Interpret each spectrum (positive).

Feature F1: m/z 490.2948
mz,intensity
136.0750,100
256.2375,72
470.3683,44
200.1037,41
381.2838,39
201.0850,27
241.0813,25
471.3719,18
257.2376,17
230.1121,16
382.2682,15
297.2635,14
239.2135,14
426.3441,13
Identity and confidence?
No confident match or formula. Elutes at 4.3 min.

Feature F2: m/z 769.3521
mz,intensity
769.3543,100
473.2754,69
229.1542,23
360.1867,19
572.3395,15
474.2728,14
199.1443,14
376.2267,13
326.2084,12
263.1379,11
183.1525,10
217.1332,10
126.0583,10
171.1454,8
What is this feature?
Ion C39H50N6NaO9+, likely [M+Na]+ of C39H50N6O9; structure open. This ion alone may not settle the call. Estimated probability 0.86. Elutes at 4.3 min.

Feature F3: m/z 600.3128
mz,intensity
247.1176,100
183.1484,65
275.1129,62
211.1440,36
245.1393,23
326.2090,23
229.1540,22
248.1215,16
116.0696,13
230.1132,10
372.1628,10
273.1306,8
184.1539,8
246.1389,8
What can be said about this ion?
Tentative composition C29H42N7O7+. Estimated probability 0.62. Elutes at 4.4 min.
Fragment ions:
  m/z 229.1540 C11H21N2O3+
  m/z 211.1440 C11H19N2O2+
  m/z 183.1484 C10H19N2O+

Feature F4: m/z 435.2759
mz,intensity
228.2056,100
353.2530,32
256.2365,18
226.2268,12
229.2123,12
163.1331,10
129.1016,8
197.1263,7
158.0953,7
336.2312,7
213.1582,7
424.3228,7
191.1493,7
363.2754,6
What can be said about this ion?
Unassigned. Elutes at 4.4 min.

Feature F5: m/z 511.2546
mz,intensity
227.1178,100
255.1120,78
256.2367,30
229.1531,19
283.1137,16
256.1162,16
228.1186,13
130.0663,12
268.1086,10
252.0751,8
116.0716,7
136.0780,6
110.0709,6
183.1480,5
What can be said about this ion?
Ion C27H35N4O6+, likely [M+H]+ of C27H34N4O6; structure open. A better scan would help confirm this. Estimated probability 0.90. Elutes at 4.5 min.
Fragment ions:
  m/z 268.1086 C15H14N3O2+
  m/z 252.0751 C14H10N3O2+
  m/z 229.1531 C11H21N2O3+
  m/z 227.1178 C14H15N2O+
  m/z 183.1480 C10H19N2O+
  m/z 130.0663 C9H8N+
  m/z 116.0716 C5H10NO2+
  m/z 110.0709 C5H8N3+

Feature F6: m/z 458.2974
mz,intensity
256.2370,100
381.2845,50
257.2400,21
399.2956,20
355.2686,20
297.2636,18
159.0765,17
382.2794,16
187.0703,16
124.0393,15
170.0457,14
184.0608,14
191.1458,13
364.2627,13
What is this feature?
Tentative composition C21H40N5O6+. This spectrum alone may not be enough to confirm it. Estimated probability 0.61. Elutes at 4.5 min.
Fragment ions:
  m/z 399.2956 C20H39N4O4+
  m/z 382.2794 C19H36N5O3+
  m/z 381.2845 C20H37N4O3+
  m/z 364.2627 C20H34N3O3+
  m/z 355.2686 C18H35N4O3+
  m/z 297.2636 C16H33N4O+
  m/z 256.2370 C14H30N3O+
  m/z 187.0703 C7H11N2O4+
  m/z 159.0765 C6H11N2O3+
  m/z 124.0393 C6H6NO2+

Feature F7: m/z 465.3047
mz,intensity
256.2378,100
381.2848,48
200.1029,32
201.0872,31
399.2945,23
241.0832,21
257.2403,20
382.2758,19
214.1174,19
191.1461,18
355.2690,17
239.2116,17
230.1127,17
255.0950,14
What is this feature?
No confident match or formula. Elutes at 4.5 min.

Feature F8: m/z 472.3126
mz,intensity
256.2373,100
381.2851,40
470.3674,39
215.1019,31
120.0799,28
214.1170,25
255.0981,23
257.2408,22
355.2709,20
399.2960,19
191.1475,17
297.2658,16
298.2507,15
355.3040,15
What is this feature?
Unknown. Elutes at 4.7 min.

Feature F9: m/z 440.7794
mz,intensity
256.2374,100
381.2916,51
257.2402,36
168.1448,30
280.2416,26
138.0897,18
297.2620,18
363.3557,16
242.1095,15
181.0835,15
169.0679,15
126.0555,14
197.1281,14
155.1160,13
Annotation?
No confident match or formula. Elutes at 4.7 min.

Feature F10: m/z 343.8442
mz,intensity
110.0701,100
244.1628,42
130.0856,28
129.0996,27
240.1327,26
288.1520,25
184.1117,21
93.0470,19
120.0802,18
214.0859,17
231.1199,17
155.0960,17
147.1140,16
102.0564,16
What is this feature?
By mass alone: 102.0564 C4H8NO2+. Elutes at 5.0 min.

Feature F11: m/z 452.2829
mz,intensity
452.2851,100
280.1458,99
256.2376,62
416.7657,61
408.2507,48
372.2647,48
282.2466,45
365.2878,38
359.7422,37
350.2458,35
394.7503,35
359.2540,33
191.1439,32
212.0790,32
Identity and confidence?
No annotation. Elutes at 5.1 min.

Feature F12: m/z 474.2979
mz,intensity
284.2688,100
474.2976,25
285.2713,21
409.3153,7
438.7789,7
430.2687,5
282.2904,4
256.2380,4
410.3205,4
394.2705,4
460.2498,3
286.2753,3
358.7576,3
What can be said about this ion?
Candidate ion formulas, none certain: C24H45NO6P+ (score 0.18, explains 77%). Elutes at 5.1 min.

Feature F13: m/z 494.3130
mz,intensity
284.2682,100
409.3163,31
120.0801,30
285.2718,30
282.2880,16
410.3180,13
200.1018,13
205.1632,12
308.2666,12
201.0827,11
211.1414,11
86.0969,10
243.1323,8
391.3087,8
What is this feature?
By mass alone: 86.0969 C5H12N+. Elutes at 5.3 min.

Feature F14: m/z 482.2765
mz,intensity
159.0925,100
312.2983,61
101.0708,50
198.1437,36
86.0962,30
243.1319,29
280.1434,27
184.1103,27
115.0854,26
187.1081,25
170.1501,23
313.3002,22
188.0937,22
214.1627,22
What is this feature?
By mass alone: 115.0854 C5H11N2O+, 101.0708 C4H9N2O+, 86.0962 C5H12N+. Elutes at 5.4 min.

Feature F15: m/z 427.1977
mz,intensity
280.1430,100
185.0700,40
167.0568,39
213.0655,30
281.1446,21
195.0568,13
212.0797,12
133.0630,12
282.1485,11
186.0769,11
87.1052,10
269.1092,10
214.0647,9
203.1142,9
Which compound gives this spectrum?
Tentative composition C22H27N4O5+. Estimated probability 0.58. Elutes at 5.4 min.
Candidates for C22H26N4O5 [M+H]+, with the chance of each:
  10% CCC(C)C(NC(=O)c1cc2c(cn1)[nH]c1ccccc12)C(=O)NC(C(=O)O)C(C)O
  9% CC(C)CC(NC(=O)c1cc2c(cn1)[nH]c1ccccc12)C(=O)NC(C(=O)O)C(C)O
  81% none of these
Fragment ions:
  m/z 280.1430 C17H18N3O+
  m/z 269.1092 C19H13N2+
  m/z 213.0655 C12H9N2O2+
  m/z 203.1142 C7H15N4O3+
  m/z 195.0568 C12H7N2O+
  m/z 186.0769 C8H12NO4+
  m/z 185.0700 C11H9N2O+
  m/z 167.0568 C6H7N4O2+

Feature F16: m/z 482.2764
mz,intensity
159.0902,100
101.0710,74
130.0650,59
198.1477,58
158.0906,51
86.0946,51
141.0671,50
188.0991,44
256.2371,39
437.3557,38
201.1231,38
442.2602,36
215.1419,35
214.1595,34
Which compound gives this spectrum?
By mass alone: 101.0710 C4H9N2O+, 86.0946 C5H12N+. Elutes at 5.5 min.

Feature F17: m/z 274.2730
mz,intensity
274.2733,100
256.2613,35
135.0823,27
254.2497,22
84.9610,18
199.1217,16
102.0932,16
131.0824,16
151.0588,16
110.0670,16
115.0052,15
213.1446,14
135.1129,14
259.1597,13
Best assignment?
Tentative composition C16H36NO2+. Much of the strong signal is not assigned to this ion. Elutes at 5.5 min.

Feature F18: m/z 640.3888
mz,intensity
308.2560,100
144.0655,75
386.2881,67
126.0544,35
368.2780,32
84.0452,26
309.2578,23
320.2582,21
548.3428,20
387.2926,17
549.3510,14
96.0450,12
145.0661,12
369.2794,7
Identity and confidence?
Ion C30H58NO13+, likely [M+H]+ of C30H57NO13; structure open. Estimated probability 0.81. Elutes at 5.6 min.
Fragment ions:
  m/z 548.3428 C27H50NO10+
  m/z 386.2881 C21H40NO5+
  m/z 368.2780 C21H38NO4+
  m/z 320.2582 C20H34NO2+
  m/z 308.2560 C19H34NO2+
  m/z 144.0655 C6H10NO3+
  m/z 126.0544 C6H8NO2+
  m/z 96.0450 C5H6NO+
  m/z 84.0452 C4H6NO+

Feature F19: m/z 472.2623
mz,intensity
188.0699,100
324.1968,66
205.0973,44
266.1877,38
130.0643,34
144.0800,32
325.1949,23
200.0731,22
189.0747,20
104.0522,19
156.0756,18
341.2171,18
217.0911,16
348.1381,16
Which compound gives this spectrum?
Candidate ion formulas, none certain: C26H38N3O3S+ (score 0.11, explains 92%). Elutes at 5.6 min.

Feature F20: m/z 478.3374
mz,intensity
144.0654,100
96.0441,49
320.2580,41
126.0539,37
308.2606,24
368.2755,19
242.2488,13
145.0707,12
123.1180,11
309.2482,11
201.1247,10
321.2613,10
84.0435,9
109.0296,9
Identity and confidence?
By mass alone: 123.1180 C9H15+. Elutes at 5.8 min.

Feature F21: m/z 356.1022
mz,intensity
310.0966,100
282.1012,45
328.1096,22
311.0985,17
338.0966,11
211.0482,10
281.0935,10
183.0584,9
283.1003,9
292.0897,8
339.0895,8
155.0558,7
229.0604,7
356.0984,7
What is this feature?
[M+H]+ of C21H13N3O3; a weak lead is Pityriacitrin B, O=C(O)c1cc2c([nH]c3ccccc32)c(C(=O)c2c[nH]c3ccccc23)n1 or something close to it. Estimated probability 0.51. Elutes at 6.0 min.
Candidates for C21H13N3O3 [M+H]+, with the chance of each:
  43% Pityriacitrin B, O=C(O)c1cc2c([nH]c3ccccc32)c(C(=O)c2c[nH]c3ccccc23)n1
  10% O=C(O)c1cc2c([nH]c3ccccc32)c(=O)c(-c2c[nH]c3ccccc23)n1
  47% none of these
Fragment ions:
  m/z 338.0966 C21H12N3O2+
  m/z 328.1096 C20H14N3O2+
  m/z 310.0966 C20H12N3O+
  m/z 282.1012 C19H12N3+
  m/z 229.0604 C12H9N2O3+
  m/z 211.0482 C12H7N2O2+

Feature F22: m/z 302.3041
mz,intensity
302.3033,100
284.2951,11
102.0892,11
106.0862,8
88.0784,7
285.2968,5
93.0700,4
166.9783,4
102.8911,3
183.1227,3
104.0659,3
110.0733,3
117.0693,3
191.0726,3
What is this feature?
Tentative composition C18H40NO2+. Elutes at 6.0 min.

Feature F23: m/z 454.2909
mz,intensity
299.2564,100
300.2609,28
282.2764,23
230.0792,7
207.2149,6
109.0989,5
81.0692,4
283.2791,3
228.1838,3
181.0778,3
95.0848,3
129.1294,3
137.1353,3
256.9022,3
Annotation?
Tentative composition C21H45NO7P+. A better scan would help confirm this. Estimated probability 0.78. Elutes at 6.2 min.
Fragment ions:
  m/z 299.2564 C18H35O3+
  m/z 282.2764 C18H36NO+

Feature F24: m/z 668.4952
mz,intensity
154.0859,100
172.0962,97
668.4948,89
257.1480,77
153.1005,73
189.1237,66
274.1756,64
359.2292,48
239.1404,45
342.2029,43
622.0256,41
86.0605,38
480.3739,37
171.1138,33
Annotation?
Ion C35H66N5O7+, likely [M+H]+ of C35H65N5O7; structure open. Estimated probability 0.77. Elutes at 6.2 min.
Candidates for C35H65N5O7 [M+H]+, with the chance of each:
  13% CCCCCCCCCCCCCCC(=O)NCCCC(=O)NCCCC(=O)NCCCC(=O)NCCCC(=O)NCCCC(=O)O (in silico)
  87% none of these
Fragment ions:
  m/z 668.4948 C35H66N5O7+ (precursor)
  m/z 274.1756 C12H24N3O4+
  m/z 189.1237 C8H17N2O3+
  m/z 172.0962 C8H14NO3+
  m/z 171.1138 C8H15N2O2+
  m/z 154.0859 C8H12NO2+
  m/z 86.0605 C4H8NO+

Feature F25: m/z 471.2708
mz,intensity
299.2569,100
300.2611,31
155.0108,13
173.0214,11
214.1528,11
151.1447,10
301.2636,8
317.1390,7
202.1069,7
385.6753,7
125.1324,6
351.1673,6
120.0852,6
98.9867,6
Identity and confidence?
Probably LPG 15:0, C21H43O9P, as [M+H]+. Estimated probability 0.75. Elutes at 6.2 min.
Fragment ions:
  m/z 317.1390 C11H26O8P+
  m/z 299.2569 C18H35O3+
  m/z 155.0108 C3H8O5P+
  m/z 125.1324 C9H17+

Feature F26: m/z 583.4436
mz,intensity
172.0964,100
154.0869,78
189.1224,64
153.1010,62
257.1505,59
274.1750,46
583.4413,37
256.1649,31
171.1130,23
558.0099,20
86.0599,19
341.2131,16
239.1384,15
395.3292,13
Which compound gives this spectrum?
Ion C31H59N4O6+, likely [M+H]+ of C31H58N4O6; structure open. Estimated probability 0.78. Elutes at 6.3 min.
Candidates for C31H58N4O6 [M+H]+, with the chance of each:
  12% CCCCCCCCCCCCCCC(=O)NCCCC(=O)NCCCC(=O)NCCCC(=O)NCCCC(=O)O (in silico)
  88% none of these
Fragment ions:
  m/z 583.4413 C31H59N4O6+ (precursor)
  m/z 274.1750 C12H24N3O4+
  m/z 257.1505 C12H21N2O4+
  m/z 256.1649 C12H22N3O3+
  m/z 239.1384 C12H19N2O3+
  m/z 189.1224 C8H17N2O3+
  m/z 172.0964 C8H14NO3+
  m/z 171.1130 C8H15N2O2+
  m/z 154.0869 C8H12NO2+
  m/z 153.1010 C8H13N2O+
  m/z 86.0599 C4H8NO+

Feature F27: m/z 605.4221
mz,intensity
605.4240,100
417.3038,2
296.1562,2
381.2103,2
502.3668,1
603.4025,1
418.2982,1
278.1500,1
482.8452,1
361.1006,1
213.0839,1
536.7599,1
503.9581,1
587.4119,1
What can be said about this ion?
Ion C31H58N4NaO6+, likely [M+Na]+ of C31H58N4O6; structure open. This ion alone may not settle the call. Estimated probability 0.73. Elutes at 6.3 min.
Fragment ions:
  m/z 605.4240 C31H58N4NaO6+ (precursor)
  m/z 587.4119 C31H56N4NaO5+
  m/z 418.2982 C25H40NO4+

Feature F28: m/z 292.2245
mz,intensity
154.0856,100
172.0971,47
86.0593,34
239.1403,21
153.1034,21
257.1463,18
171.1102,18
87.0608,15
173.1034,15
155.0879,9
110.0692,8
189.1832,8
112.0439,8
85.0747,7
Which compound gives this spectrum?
By mass alone: 86.0593 C4H8NO+, 85.0747 C4H9N2+. Elutes at 6.3 min.

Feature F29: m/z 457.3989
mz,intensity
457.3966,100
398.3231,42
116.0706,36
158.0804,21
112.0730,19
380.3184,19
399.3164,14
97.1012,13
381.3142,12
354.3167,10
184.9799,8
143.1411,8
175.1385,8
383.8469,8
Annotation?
Losses from the precursor: C3H9N to 398.3231. By mass alone: 116.0706 C5H10NO2+, 97.1012 C7H13+. Candidate ion formulas, none certain: C26H53N2O4+ (score 0.19, explains 52%). Elutes at 6.5 min.

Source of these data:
Source given for the study: environmental samples
Mass spectrometer: maXis
Preparation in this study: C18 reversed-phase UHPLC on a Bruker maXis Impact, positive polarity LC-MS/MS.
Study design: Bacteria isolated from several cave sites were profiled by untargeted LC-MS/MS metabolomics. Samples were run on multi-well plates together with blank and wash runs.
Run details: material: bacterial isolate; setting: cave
Data set: Cave Bacteria Metabolic Profiling
Tags: Cave Bacteria
